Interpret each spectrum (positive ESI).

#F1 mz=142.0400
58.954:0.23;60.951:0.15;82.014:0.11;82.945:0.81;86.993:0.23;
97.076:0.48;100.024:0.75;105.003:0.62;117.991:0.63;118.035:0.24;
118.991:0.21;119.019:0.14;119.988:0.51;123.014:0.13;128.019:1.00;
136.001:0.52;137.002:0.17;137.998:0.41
Unassigned. tR 0.3 min.

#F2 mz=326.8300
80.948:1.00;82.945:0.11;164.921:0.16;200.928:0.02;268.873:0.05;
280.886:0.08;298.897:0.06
Reads as inorganic or metal-containing ion. tR 0.3 min.

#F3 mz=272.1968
84.960:0.02;99.092:0.40 [C5H11N2+ (loss of C8H15NO3)];100.076:1.00 [C5H10NO+ (loss of C8H16N2O2)];101.079:0.04;117.103:0.04;
192.911:0.02;198.160:0.46 [C10H20N3O+ (loss of C3H6O2)];199.145:0.05 [C10H19N2O2+ (loss of C3H7NO)];199.163:0.02;216.171:0.18 [C10H22N3O2+ (loss of C3H4O)];
254.188:0.10
Tentatively CCC(=O)NCCN(CCNC(=O)CC)C(=O)CC (C13H25N3O3, [M+H]+). Class: Carboxylic acids and derivatives. tR 1.5 min.
Candidates for C13H25N3O3 [M+H]+, with the chance of each: CCC(=O)NCCN(CCNC(=O)CC)C(=O)CC: 0.50; not listed: 0.50

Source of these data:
Source given for the study: environmental samples
Mass spectrometer: Q Exactive
Preparation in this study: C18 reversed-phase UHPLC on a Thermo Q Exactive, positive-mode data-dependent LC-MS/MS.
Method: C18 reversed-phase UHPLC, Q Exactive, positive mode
Dataset: EMP 500 Metabolomics
